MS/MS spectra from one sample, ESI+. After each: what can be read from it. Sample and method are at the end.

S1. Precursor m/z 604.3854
87.045 = 35 (C4H7O2+); 89.060 = 4; 121.065 = 18 (C8H9O+); 163.076 = 13 (C10H11O2+); 177.128 = 100 (C12H17O+ from *Cc1cc(C)c(O)c(C(C)(C)C)c1); 207.102 = 64 (C12H15O3+); 219.138 = 8 (C14H19O2+ from *C(=O)CCc1cc(C)c(O)c(C(C)(C)C)c1); 263.165 = 65 (C16H23O3+ from *CCOC(=O)CCc1cc(C)c(O)c(C(C)(C)C)c1)
Call: [M+NH4]+ of C34H50O8, probably Cc1cc(CCC(=O)OCCOCCOCCOC(=O)CCc2cc(C)c(O)c(C(C)(C)C)c2)cc(C(C)(C)C)c1O. Class: Benzene and substituted derivatives. Elutes at 19.9 min.
Chance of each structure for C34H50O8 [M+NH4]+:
  0.72 Cc1cc(CCC(=O)OCCOCCOCCOC(=O)CCc2cc(C)c(O)c(C(C)(C)C)c2)cc(C(C)(C)C)c1O
  0.28 other

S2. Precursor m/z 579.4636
57.071 = 100 (C4H9+); 104.993 = 5; 151.039 = 4 (C8H7O3+); 165.091 = 25 (C10H13O2+); 179.107 = 29 (C11H15O2+); 207.102 = 80 (C12H15O3+); 209.154 = 8 (C13H21O2+); 221.118 = 11 (C13H17O3+); 225.113 = 59 (C12H17O4+); 309.171 = 13 (C17H25O5+)
Call: Ion formula probably C35H63O6+. Elutes at 19.9 min.

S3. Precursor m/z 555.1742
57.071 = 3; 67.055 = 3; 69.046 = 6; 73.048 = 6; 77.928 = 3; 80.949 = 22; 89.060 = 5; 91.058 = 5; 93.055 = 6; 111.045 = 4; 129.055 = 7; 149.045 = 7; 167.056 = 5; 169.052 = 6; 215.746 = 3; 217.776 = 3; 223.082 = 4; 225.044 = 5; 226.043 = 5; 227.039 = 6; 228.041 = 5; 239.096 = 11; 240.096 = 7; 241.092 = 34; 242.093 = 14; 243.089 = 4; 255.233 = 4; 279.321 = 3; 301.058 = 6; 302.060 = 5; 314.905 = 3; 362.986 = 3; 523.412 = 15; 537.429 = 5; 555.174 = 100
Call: Small ions: 149.045 C5H9O5+, 129.055 C6H9O3+, 111.045 C6H7O2+, 93.055 C3H9O3+, 89.060 C4H9O2+, 69.046 C3H5N2+, 67.055 C5H7+. Commonly read as 89.060 (polyethylene glycol unit), though other structures fit. No confident formula. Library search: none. Elutes at 19.9 min.

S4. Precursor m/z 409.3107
57.071 = 85 (C4H9+); 83.086 = 4 (C6H11+); 95.086 = 4 (C7H11+); 97.065 = 7 (C6H9O+); 111.081 = 18 (C7H11O+); 139.076 = 26 (C8H11O2+); 157.086 = 21; 233.190 = 5 (C16H25O+); 241.123 = 15 (C16H17O2+); 247.206 = 11 (C17H27O+); 281.191 = 7 (C20H25O+); 296.213 = 6; 297.186 = 15 (C20H25O2+); 309.222 = 7 (C22H29O+); 353.248 = 20 (C24H33O2+ loss of C4H8); 381.315 = 7 (C27H41O+ loss of CO); 409.311 = 100 (C28H41O2+ precursor)
Call: C28H41O2+; most likely C28H40O2 as [M+H]+. No structure assigned. Elutes at 19.9 min.
Chance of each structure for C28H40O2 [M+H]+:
  0.48 CC(C)(C)C1=CC(=C2C=C(C(C)(C)C)C(=O)C(C(C)(C)C)=C2)C=C(C(C)(C)C)C1=O
  0.08 CC(C)(C)C1=CC(=C2C=C(C(C)(C)C)C=C(C(C)(C)C)C2=O)C(=O)C(C(C)(C)C)=C1
  0.05 CC(C)(C)C1=CC(=O)C=C(C(C)(C)C)C1=C1C(C(C)(C)C)=CC(=O)C=C1C(C)(C)C
  0.05 CC(C)(C)C1=CC(=C2C=C(C(C)(C)C)C(=O)C(C(C)(C)C)=C2)C(=O)C(C(C)(C)C)=C1
  0.04 CC(C)CC1=CC(=C2C=C(C(C)(C)C)C(=O)C(C(C)(C)C)=C2)C=C(CC(C)C)C1=O
  0.30 other

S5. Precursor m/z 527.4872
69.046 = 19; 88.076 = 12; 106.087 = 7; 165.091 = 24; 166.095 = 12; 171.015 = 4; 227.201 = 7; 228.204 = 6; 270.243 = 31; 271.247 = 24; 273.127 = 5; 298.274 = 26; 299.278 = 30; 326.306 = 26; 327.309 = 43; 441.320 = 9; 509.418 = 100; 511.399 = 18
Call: Ion formula probably C32H64NO4+. The selected precursor is its M+1 isotope peak. Elutes at 20.0 min.

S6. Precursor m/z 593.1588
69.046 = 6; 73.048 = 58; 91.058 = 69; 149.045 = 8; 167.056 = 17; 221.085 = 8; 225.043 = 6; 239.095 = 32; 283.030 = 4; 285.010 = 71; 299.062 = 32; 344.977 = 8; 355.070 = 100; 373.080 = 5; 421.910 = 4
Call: Likely siloxane background ion. Elutes at 20.0 min.

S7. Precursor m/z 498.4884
57.071 = 9 (C4H9+); 70.066 = 6; 71.086 = 3 (C5H11+); 88.076 = 46; 102.092 = 3; 106.087 = 8; 165.091 = 6; 227.201 = 67 (C14H27O2+); 255.232 = 49 (C16H31O2+); 270.243 = 16 (C16H32NO2+); 270.280 = 34 (C17H36NO+); 298.275 = 19 (C18H36NO2+); 298.311 = 31 (C19H40NO+); 498.490 = 100 (C31H64NO3+ precursor)
Call: Ion formula probably C31H64NO3+. This spectrum alone may not be enough to confirm it. Elutes at 20.0 min.

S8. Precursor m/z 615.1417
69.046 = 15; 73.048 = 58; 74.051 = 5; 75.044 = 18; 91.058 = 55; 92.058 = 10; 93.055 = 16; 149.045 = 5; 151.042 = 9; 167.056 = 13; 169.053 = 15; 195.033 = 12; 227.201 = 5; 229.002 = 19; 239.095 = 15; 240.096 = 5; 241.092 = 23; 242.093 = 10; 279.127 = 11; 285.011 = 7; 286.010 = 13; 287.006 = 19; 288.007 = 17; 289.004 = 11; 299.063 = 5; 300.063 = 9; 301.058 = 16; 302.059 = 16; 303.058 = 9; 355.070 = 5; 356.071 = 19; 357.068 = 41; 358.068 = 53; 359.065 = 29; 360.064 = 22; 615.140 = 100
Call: Small ions: 149.045 C5H9O5+, 93.055 C3H9O3+, 75.044 C3H7O2+, 69.046 C3H5N2+. No confident formula. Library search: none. Elutes at 20.0 min.

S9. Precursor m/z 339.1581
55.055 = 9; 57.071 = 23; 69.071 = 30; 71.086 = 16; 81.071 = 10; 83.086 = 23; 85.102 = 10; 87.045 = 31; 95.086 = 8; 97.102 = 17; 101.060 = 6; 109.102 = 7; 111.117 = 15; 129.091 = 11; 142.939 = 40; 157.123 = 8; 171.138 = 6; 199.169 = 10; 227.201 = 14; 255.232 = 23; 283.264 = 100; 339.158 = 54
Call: Small ions: 157.123 C9H17O2+, 129.091 C7H13O2+, 111.117 C8H15+, 109.102 C8H13+, 101.060 C5H9O2+, 97.102 C7H13+, 95.086 C7H11+, 87.045 C4H7O2+, 85.102 C6H13+, 83.086 C6H11+, 81.071 C6H9+, 71.086 C5H11+, 69.071 C5H9+, 57.071 C4H9+, 55.055 C4H7+. No confident formula. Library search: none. Elutes at 19.8 min.

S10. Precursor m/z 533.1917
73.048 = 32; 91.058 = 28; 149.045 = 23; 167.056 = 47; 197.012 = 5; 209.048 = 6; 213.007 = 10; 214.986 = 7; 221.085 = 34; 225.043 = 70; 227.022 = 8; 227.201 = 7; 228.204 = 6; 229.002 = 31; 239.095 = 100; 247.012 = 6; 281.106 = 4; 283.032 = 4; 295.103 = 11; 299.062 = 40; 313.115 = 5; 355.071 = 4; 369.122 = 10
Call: Likely siloxane background ion. Elutes at 19.9 min.

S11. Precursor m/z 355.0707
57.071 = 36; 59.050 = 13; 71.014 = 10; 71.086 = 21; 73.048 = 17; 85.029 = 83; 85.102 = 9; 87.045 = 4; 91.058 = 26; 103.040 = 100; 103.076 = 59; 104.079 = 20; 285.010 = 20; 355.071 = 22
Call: Likely siloxane background ion. This scan alone may not settle the call. Elutes at 20.0 min.

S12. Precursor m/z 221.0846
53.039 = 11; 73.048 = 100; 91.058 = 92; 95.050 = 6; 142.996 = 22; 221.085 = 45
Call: Small ions: 53.039 C4H5+. No confident formula. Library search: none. Elutes at 19.9 min.

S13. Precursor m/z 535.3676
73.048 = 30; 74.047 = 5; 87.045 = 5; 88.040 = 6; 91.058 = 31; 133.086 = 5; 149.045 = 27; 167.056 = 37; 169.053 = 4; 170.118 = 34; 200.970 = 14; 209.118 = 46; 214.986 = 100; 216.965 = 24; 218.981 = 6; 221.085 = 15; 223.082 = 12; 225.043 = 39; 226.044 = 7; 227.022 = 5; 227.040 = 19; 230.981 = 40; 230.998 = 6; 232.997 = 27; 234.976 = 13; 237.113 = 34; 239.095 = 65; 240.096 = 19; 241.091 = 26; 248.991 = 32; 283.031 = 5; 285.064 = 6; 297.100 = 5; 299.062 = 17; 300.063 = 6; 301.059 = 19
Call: Small ions: 149.045 C5H9O5+, 88.040 C3H6NO2+, 87.045 C4H7O2+. No confident formula. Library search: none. Elutes at 19.9 min.

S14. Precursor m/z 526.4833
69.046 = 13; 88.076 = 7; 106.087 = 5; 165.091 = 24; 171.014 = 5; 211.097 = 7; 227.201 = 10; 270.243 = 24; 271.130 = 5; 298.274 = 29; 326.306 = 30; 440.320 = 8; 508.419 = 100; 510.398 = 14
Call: Ion formula probably C32H64NO4+. Elutes at 20.0 min.

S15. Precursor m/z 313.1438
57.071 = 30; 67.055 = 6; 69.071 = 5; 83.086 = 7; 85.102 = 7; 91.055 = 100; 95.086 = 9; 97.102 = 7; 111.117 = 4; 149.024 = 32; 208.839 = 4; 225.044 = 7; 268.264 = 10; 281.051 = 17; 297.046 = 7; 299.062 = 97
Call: Small ions: 97.102 C7H13+, 95.086 C7H11+, 91.055 C7H7+, 85.102 C6H13+, 83.086 C6H11+, 67.055 C5H7+. Commonly read as 91.055 (benzyl or tropylium), though other structures fit. No confident formula. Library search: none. Elutes at 19.9 min.

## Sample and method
Instrument: Q Exactive
Run type: blank
Dataset: Tiny Earth JGI strains Batch 1
Accession: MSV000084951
